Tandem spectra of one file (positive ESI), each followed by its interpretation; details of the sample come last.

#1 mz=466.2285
m/z 87.044, intensità 69 C4H7O2+; m/z 105.055, intensità 12 C4H9O3+; m/z 155.070, intensità 100 C8H11O3+; m/z 173.081, intensità 36 C8H13O4+; m/z 191.091, intensità 19 C8H15O5+; m/z 241.107, intensità 10 C12H17O5+; m/z 259.118, intensità 39 C12H19O6+; m/z 277.128, intensità 16 C12H21O7+; m/z 345.154, intensità 9 C16H25O8+; m/z 363.165, intensità 6 C16H27O9+
[M+NH4]+ of C20H32O11, probably CC(O)CC(=O)OC(C)CC(=O)OC(C)CC(=O)OC(C)CC(=O)OC(C)CC(=O)O. It comes off at 7.3 min.
Possible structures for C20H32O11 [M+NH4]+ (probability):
CC(O)CC(=O)OC(C)CC(=O)OC(C)CC(=O)OC(C)CC(=O)OC(C)CC(=O)O, p=0.74
other, p=0.26

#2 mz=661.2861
m/z 122.097, intensità 37 C8H12N+; m/z 150.091, intensità 69 C9H12NO+; m/z 204.103, intensità 13 C12H14NO2+; m/z 311.103, intensità 9 C17H15N2O4+; m/z 339.098, intensità 100 C18H15N2O5+; m/z 357.108, intensità 22 C18H17N2O6+; m/z 371.124, intensità 58 C19H19N2O6+; m/z 444.197, intensità 10 C19H30N3O9+; m/z 462.164, intensità 15 C22H26N2O9+•; m/z 474.167, intensità 9 C26H24N3O6+;
m/z 488.184, intensità 13 C29H28O7+•; m/z 490.198, intensità 8 C27H28N3O6+; m/z 506.193, intensità 37 C27H28N3O7+; m/z 611.250, intensità 8 C34H35N4O7+
Ion C35H41N4O9+, likely [M+H]+ of C35H40N4O9; structure open. A better scan would help confirm this. It comes off at 7.9 min.

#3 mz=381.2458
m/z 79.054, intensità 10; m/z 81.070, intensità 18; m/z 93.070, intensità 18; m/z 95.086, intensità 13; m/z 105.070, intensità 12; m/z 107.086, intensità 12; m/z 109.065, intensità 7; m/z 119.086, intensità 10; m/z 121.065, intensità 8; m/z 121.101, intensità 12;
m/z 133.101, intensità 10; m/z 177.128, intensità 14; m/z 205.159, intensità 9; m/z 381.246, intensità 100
Tentative formulas, best first: C22H37O3S+ 0.57. Under C22H37O3S+: fragment formulas: 205.159 C14H21O+, 177.128 C12H17O+, 133.101 C10H13+, 121.101 C9H13+, 121.065 C8H9O+, 119.086 C9H11+, 109.065 C7H9O+, 107.086 C8H11+, 105.070 C8H9+, 95.086 C7H11+, 93.070 C7H9+, 81.070 C6H9+, 79.054 C6H7+. It comes off at 8.0 min.

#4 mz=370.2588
m/z 91.054, intensità 46 C7H7+; m/z 93.070, intensità 46 C7H9+; m/z 105.070, intensità 46 C8H9+; m/z 117.070, intensità 55 C9H9+; m/z 119.086, intensità 80 C9H11+; m/z 131.086, intensità 70 C10H11+; m/z 133.101, intensità 58 C10H13+; m/z 143.086, intensità 52 C11H11+; m/z 145.101, intensità 48 C11H13+; m/z 157.101, intensità 56 C12H13+;
m/z 242.175, intensità 74 C13H24NO3+; m/z 289.180, intensità 52 C18H25O3+; m/z 317.175, intensità 72; m/z 335.185, intensità 100
The ion is C20H36NO5+. It comes off at 7.7 min.

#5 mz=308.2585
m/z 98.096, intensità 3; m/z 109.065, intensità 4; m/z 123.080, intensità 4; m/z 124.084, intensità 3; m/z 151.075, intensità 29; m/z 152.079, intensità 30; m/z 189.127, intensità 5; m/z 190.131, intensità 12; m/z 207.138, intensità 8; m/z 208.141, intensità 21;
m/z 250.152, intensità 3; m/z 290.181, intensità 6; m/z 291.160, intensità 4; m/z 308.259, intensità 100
Tentative composition C19H34NO2+. A better scan would help confirm this. It comes off at 7.3 min.

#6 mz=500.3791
m/z 81.070, intensità 2; m/z 97.065, intensità 4; m/z 99.080, intensità 4 C6H11O+; m/z 101.096, intensità 4; m/z 115.075, intensità 14 C6H11O2+; m/z 117.091, intensità 100 C6H13O2+; m/z 175.133, intensità 43 C9H19O3+; m/z 192.138, intensità 4; m/z 233.175, intensità 17 C12H25O4+; m/z 251.185, intensità 3;
m/z 291.217, intensità 4; m/z 309.227, intensità 3; m/z 483.353, intensità 6 C24H51O9+
[M+NH4]+ of C24H50O9, probably PPG (8), CC(O)COC(C)COC(C)COC(C)COC(C)COC(C)COC(C)COC(C)CO. It comes off at 7.9 min.
Possible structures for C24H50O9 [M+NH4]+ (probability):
PPG (8), CC(O)COC(C)COC(C)COC(C)COC(C)COC(C)COC(C)COC(C)CO, p=0.77
OCCCOCCCOCCCOCCCOCCCOCCCOCCCOCCCO, p=0.05
CC(O)COC(C)COC(C)COC(C)COCC(C)OCC(C)OCC(C)OCC(C)O, p=0.04
other, p=0.14

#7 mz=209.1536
m/z 93.070, intensità 14 C7H9+; m/z 107.086, intensità 23 C8H11+; m/z 109.101, intensità 11 C8H13+; m/z 121.101, intensità 17 C9H13+; m/z 133.101, intensità 11 C10H13+; m/z 135.044, intensità 19; m/z 135.080, intensità 13 C9H11O+; m/z 136.047, intensità 31; m/z 149.096, intensità 19 C10H13O+; m/z 149.133, intensità 12 C11H17+;
m/z 153.091, intensità 22 C9H13O2+; m/z 173.133, intensità 12 C13H17+; m/z 191.143, intensità 22 C13H19O+; m/z 209.154, intensità 100 precursor
The ion is C13H21O2+. It comes off at 7.5 min.

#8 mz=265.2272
m/z 119.086, intensità 28 C9H11+; m/z 125.060, intensità 29; m/z 131.086, intensità 27 C10H11+; m/z 135.081, intensità 31 C9H11O+; m/z 145.101, intensità 35 C11H13+; m/z 159.117, intensità 61; m/z 187.112, intensità 30; m/z 187.148, intensità 46 C14H19+; m/z 192.138, intensità 93 C12H18NO+; m/z 205.122, intensità 28;
m/z 215.143, intensità 30; m/z 233.154, intensità 39; m/z 247.133, intensità 100; m/z 247.170, intensità 41
Tentative composition C16H29N2O+. This spectrum alone may not be enough to confirm it. It comes off at 8.0 min.

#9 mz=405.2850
m/z 81.070, intensità 38 C6H9+; m/z 93.070, intensità 38 C7H9+; m/z 95.086, intensità 41 C7H11+; m/z 97.101, intensità 73 C7H13+; m/z 107.086, intensità 47 C8H11+; m/z 121.101, intensità 33 C9H13+; m/z 125.096, intensità 74 C8H13O+; m/z 147.117, intensità 27 C11H15+; m/z 171.102, intensità 28 C9H15O3+; m/z 189.112, intensità 50 C9H17O4+;
m/z 217.144, intensità 31 C11H21O4+; m/z 227.126, intensità 36; m/z 277.217, intensità 100 C18H29O2+; m/z 387.237, intensità 63
Ion C21H41O7+, likely [M+H]+ of C21H40O7; structure open. It comes off at 7.6 min.

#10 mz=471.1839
m/z 81.070, intensità 2 C6H9+; m/z 89.060, intensità 2 C4H9O2+; m/z 93.070, intensità 2 C7H9+; m/z 95.086, intensità 3 C7H11+; m/z 99.044, intensità 4 C5H7O2+; m/z 107.086, intensità 3 C8H11+; m/z 133.101, intensità 2 C10H13+; m/z 195.063, intensità 25 C8H12NaO4+; m/z 213.073, intensità 16 C8H14NaO5+; m/z 281.100, intensità 41 C12H18NaO6+;
m/z 299.110, intensità 24 C12H20NaO7+; m/z 367.136, intensità 18 C16H24NaO8+; m/z 385.147, intensità 15 C16H26NaO9+; m/z 471.184, intensità 100 precursor
[M+Na]+ of C20H32O11, probably CC(O)CC(=O)OC(C)CC(=O)OC(C)CC(=O)OC(C)CC(=O)OC(C)CC(=O)O. Likely class: Carboxylic acids and derivatives. It comes off at 7.3 min.
Possible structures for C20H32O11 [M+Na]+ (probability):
CC(O)CC(=O)OC(C)CC(=O)OC(C)CC(=O)OC(C)CC(=O)OC(C)CC(=O)O, p=0.76
other, p=0.24

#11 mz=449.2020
m/z 81.070, intensità 16 C6H9+; m/z 87.044, intensità 100 C4H7O2+; m/z 93.070, intensità 12 C7H9+; m/z 95.086, intensità 12 C7H11+; m/z 99.044, intensità 23 C5H7O2+; m/z 105.055, intensità 15 C4H9O3+; m/z 107.086, intensità 14 C8H11+; m/z 109.101, intensità 14 C8H13+; m/z 133.101, intensità 12 C10H13+; m/z 145.101, intensità 13 C11H13+;
m/z 155.070, intensità 100 C8H11O3+; m/z 173.081, intensità 34 C8H13O4+; m/z 191.091, intensità 20 C8H15O5+; m/z 259.117, intensità 21
Tentatively CC(O)CC(=O)OC(C)CC(=O)OC(C)CC(=O)OC(C)CC(=O)OC(C)CC(=O)O or a related isomer (C20H32O11, [M+H]+). Likely class: Carboxylic acids and derivatives. It comes off at 7.4 min.
Possible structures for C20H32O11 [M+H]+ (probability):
CC(O)CC(=O)OC(C)CC(=O)OC(C)CC(=O)OC(C)CC(=O)OC(C)CC(=O)O, p=0.31
other, p=0.69

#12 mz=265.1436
m/z 107.086, intensità 14 C8H11+; m/z 131.086, intensità 11 C10H11+; m/z 145.101, intensità 37 C11H13+; m/z 149.096, intensità 11 C10H13O+; m/z 159.117, intensità 33 C12H15+; m/z 163.112, intensità 11 C11H15O+; m/z 191.107, intensità 91 C12H15O2+; m/z 201.164, intensità 29; m/z 205.123, intensità 20 C13H17O2+; m/z 205.159, intensità 73;
m/z 219.174, intensità 38; m/z 247.133, intensità 14 C15H19O3+; m/z 247.169, intensità 100; m/z 265.145, intensità 14 precursor
Ion C15H21O4+, likely [M+H]+ of C15H20O4; structure open. It comes off at 7.8 min.

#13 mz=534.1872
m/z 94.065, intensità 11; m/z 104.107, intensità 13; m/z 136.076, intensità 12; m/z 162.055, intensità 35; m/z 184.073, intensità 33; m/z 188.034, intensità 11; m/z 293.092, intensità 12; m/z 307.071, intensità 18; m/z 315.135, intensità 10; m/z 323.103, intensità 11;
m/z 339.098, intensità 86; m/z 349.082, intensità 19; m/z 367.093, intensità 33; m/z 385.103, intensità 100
Small ions: 136.076 C8H10NO+, 104.107 C5H14NO+, 94.065 C6H8N+. Tentative formulas, best first: C28H28N3O8+ 0.45. It comes off at 7.9 min.

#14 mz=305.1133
m/z 119.086, intensità 13 C9H11+; m/z 151.075, intensità 25 C9H11O2+; m/z 161.096, intensità 14 C11H13O+; m/z 189.128, intensità 13 C13H17O+; m/z 203.107, intensità 16 C13H15O2+; m/z 227.143, intensità 13; m/z 245.154, intensità 13; m/z 259.170, intensità 14; m/z 269.092, intensità 63 C15H13N2O3+; m/z 269.154, intensità 13;
m/z 287.102, intensità 64 C15H15N2O4+; m/z 287.164, intensità 30; m/z 287.200, intensità 13; m/z 305.113, intensità 100 precursor
Tentative composition C15H17N2O5+. It comes off at 7.6 min.

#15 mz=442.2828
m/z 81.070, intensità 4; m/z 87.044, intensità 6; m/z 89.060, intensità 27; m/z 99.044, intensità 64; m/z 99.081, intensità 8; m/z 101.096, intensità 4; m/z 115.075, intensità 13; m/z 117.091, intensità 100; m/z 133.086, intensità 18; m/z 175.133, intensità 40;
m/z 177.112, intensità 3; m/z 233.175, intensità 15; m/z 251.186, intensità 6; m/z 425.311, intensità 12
Small ions: 133.086 C6H13O3+, 117.091 C6H13O2+, 115.075 C6H11O2+, 99.081 C6H11O+, 99.044 C5H7O2+, 89.060 C4H9O2+, 87.044 C4H7O2+. Tentative formulas, best first: C20H44NO7S+ 0.08. It comes off at 7.2 min.

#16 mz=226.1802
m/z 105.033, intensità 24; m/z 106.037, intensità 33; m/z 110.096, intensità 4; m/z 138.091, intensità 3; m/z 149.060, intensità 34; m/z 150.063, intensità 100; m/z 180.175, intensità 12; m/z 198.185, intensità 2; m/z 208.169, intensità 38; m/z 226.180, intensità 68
The ion is C13H24NO2+. A better scan would help confirm this. Much of the strong signal is not assigned to this ion. It comes off at 7.5 min.

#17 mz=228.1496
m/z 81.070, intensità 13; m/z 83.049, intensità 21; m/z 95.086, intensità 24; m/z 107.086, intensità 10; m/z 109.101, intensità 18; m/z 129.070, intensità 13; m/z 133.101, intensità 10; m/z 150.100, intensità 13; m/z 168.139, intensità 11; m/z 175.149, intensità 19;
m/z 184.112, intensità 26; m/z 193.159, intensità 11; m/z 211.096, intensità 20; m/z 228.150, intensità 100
Tentative composition C14H18N3+. A better scan would help confirm this. It comes off at 8.0 min.

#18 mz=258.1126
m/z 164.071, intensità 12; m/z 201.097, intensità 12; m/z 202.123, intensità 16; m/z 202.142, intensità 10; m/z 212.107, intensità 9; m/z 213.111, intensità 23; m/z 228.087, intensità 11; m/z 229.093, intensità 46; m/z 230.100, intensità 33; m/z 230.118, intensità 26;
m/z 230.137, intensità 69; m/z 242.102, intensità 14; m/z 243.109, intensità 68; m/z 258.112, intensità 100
Tentative composition C15H16NO3+. Another ion of the same compound would help confirm this. Much of the strong signal is not assigned to this ion. It comes off at 7.4 min.

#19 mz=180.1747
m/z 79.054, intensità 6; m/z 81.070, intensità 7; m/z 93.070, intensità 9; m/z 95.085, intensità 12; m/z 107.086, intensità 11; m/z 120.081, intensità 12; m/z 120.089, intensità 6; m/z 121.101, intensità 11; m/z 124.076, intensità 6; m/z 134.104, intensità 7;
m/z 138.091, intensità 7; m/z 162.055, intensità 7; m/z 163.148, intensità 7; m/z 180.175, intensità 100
The ion is C12H22N+. May be an in-source fragment. It comes off at 7.5 min.

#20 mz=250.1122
m/z 134.046, intensità 4; m/z 165.023, intensità 3; m/z 182.050, intensità 100 C6H8N5S+; m/z 189.024, intensità 5; m/z 194.050, intensità 17 C7H8N5S+; m/z 204.048, intensità 11; m/z 218.027, intensità 11; m/z 232.141, intensità 2; m/z 250.112, intensità 55 precursor
[M+H]+ of C11H15N5S; best candidate, uncertain: N-(3-methylbut-2-enyl)-2-methylsulfanyl-7H-purin-6-amine, CSc1nc(NCC=C(C)C)c2[nH]cnc2n1. It comes off at 7.2 min.
Possible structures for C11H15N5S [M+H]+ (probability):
N-(3-methylbut-2-enyl)-2-methylsulfanyl-7H-purin-6-amine, CSc1nc(NCC=C(C)C)c2[nH]cnc2n1, p=0.60
other, p=0.40

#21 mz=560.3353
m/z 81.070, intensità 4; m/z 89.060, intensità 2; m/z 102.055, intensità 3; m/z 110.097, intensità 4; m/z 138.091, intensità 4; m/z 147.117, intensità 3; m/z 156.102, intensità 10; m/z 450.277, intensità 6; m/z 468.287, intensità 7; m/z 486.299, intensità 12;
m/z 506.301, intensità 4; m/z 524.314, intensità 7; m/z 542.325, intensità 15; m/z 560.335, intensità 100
Neutral losses: H2O to 542.325, 2 H2O to 524.314. Tentative formulas, best first: C28H51NO8P+ 0.81; C33H47NNaO5+ 0.18. Top candidate: [M+H]+ of C28H50NO8P. Under C28H51NO8P+: assigned ions: 542.325 C28H49NO7P+, 524.314 C28H47NO6P+, 486.299 C25H45NO6P+, 468.287 C25H43NO5P+, 450.277 C25H41NO4P+, 156.102 C8H14NO2+, 147.117 C11H15+, 138.091 C8H12NO+, 110.097 C7H12N+, 102.055 C4H8NO2+, 81.070 C6H9+. It comes off at 7.7 min.

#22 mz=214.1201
m/z 81.070, intensità 9 C6H9+; m/z 83.086, intensità 10 C6H11+; m/z 93.070, intensità 7 C7H9+; m/z 95.086, intensità 17 C7H11+; m/z 100.112, intensità 10 C6H14N+; m/z 107.086, intensità 7 C8H11+; m/z 109.101, intensità 14 C8H13+; m/z 119.085, intensità 7 C9H11+; m/z 121.101, intensità 7 C9H13+; m/z 135.117, intensità 5 C10H15+;
m/z 161.132, intensità 14 C12H17+; m/z 179.143, intensità 7; m/z 197.117, intensità 6 C12H16NNa+•; m/z 214.121, intensità 100 precursor
Tentative composition C12H17NNaO+. A better scan would help confirm this. It comes off at 8.0 min.

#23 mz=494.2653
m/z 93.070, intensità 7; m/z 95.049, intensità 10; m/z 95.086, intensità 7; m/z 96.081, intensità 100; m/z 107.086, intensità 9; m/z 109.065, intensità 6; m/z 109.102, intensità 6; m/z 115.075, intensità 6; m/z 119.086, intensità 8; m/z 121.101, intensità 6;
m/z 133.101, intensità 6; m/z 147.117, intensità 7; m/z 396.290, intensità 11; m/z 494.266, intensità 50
Tentative formulas, best first: C28H36N3O5+ 0.54. Top candidate: [M+H]+ of C28H35N3O5. Under C28H36N3O5+: fragments: 147.117 C11H15+, 133.101 C10H13+, 121.101 C9H13+, 119.086 C9H11+, 115.075 C6H11O2+, 109.102 C8H13+, 109.065 C7H9O+, 107.086 C8H11+, 96.081 C6H10N+, 95.086 C7H11+, 95.049 C6H7O+, 93.070 C7H9+. It comes off at 7.9 min.

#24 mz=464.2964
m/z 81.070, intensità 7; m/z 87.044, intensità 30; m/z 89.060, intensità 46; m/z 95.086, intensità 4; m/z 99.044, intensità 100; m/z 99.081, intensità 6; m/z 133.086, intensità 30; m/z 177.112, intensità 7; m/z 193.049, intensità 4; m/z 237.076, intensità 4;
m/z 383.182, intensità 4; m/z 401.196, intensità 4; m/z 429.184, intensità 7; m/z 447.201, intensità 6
Small ions: 133.086 C6H13O3+, 99.081 C6H11O+, 99.044 C5H7O2+, 89.060 C4H9O2+, 87.044 C4H7O2+, 81.070 C6H9+. Tentative formulas, best first: C21H42N3O8+ 0.28. It comes off at 7.3 min.

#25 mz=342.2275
m/z 83.049, intensità 94 C5H7O+; m/z 113.071, intensità 7; m/z 116.107, intensità 7; m/z 154.159, intensità 25 C10H20N+; m/z 180.138, intensità 8 C11H18NO+; m/z 194.005, intensità 6; m/z 196.170, intensità 6 C12H22NO+; m/z 197.165, intensità 82; m/z 214.180, intensità 100 C12H24NO2+; m/z 215.176, intensità 26;
m/z 226.144, intensità 6 C12H20NO3+; m/z 244.154, intensità 13 C12H22NO4+; m/z 279.207, intensità 25; m/z 297.217, intensità 70
The ion is C18H32NO5+. A better scan would help confirm this. It comes off at 7.4 min.

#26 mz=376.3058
m/z 81.070, intensità 2 C6H9+; m/z 88.076, intensità 3 C4H10NO+; m/z 95.086, intensità 3 C7H11+; m/z 102.091, intensità 5 C5H12NO+; m/z 109.101, intensità 2 C8H13+; m/z 120.102, intensità 15 C5H14NO2+; m/z 123.117, intensità 1 C9H15+; m/z 132.102, intensità 2 C6H14NO2+; m/z 183.174, intensità 11 C12H23O+; m/z 332.280, intensità 1 C18H38NO4+;
m/z 341.175, intensità 1; m/z 359.149, intensità 1; m/z 359.186, intensità 1; m/z 376.306, intensità 100 precursor
Ion C20H42NO5+, likely [M]+ of C20H42NO5; structure open. It comes off at 7.5 min.

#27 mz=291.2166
m/z 81.034, intensità 82 C5H5O+; m/z 81.070, intensità 44 C6H9+; m/z 99.081, intensità 55 C6H11O+; m/z 107.086, intensità 33 C8H11+; m/z 115.075, intensità 53 C6H11O2+; m/z 119.086, intensità 32 C9H11+; m/z 145.101, intensità 31 C11H13+; m/z 157.122, intensità 62 C9H17O2+; m/z 195.138, intensità 100 C12H19O2+; m/z 199.044, intensità 38;
m/z 231.138, intensità 35; m/z 245.154, intensità 38; m/z 273.150, intensità 43; m/z 273.185, intensità 58
Ion C15H31O5+, likely [M+H]+ of C15H30O5; structure open. It comes off at 7.6 min.

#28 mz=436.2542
m/z 83.049, intensità 6 C5H7O+; m/z 101.060, intensità 24 C5H9O2+; m/z 111.044, intensità 45 C6H7O2+; m/z 129.055, intensità 59 C6H9O3+; m/z 147.065, intensità 46 C6H11O4+; m/z 183.102, intensità 15 C10H15O3+; m/z 201.112, intensità 100 C10H17O4+; m/z 311.147, intensità 3; m/z 329.160, intensità 13; m/z 355.191, intensità 3;
m/z 373.204, intensità 3; m/z 383.186, intensità 4; m/z 401.197, intensità 6; m/z 419.215, intensità 4
[M+NH4]+ of C20H34O9; best candidate, uncertain: (AA-BD)2 linear, O=C(O)CCCCC(=O)OCCCCOC(=O)CCCCC(=O)OCCCCO. Likely class: Hydroxy acids and derivatives. It comes off at 7.5 min.
Possible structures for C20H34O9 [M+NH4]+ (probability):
(AA-BD)2 linear, O=C(O)CCCCC(=O)OCCCCOC(=O)CCCCC(=O)OCCCCO, p=0.61
other, p=0.39

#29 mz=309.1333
m/z 85.065, intensità 54 C5H9O+; m/z 95.086, intensità 46 C7H11+; m/z 107.086, intensità 49 C8H11+; m/z 195.102, intensità 44 C11H15O3+; m/z 197.081, intensità 56 C10H13O4+; m/z 199.075, intensità 55 C13H11O2+; m/z 217.086, intensità 55 C13H13O3+; m/z 231.102, intensità 100 C14H15O3+; m/z 259.097, intensità 46 C15H15O4+; m/z 263.128, intensità 50 C15H19O4+;
m/z 273.185, intensità 52; m/z 291.123, intensità 52 C16H19O5+; m/z 291.159, intensità 47; m/z 291.196, intensità 81
Ion C16H21O6+, likely [M+H]+ of C16H20O6; structure open. It comes off at 7.9 min.
Possible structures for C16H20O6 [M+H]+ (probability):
COC1=C(OC)C(=O)C(CC=C(C)CCC(=O)O)=C(C)C1=O, p=0.10
COC1=C(OC)C(=O)C(CCC2(C)CCC(=O)O2)=C(C)C1=O, p=0.07
COCC12C(=O)C(OC)=CC(=O)C1CC=C(C)C2CC(=O)O, p=0.05
other, p=0.78

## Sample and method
Source given for the study: environmental samples
MS platform: Q Exactive
Study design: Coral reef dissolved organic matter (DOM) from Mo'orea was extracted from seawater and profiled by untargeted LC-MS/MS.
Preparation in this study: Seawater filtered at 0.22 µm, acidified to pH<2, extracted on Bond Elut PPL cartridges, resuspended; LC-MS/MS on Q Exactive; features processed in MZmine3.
Method: Q Exactive LC-MS/MS, PPL extract
Setting: coral reef, Mo'orea
Material: seawater DOM (PPL extract)
Title: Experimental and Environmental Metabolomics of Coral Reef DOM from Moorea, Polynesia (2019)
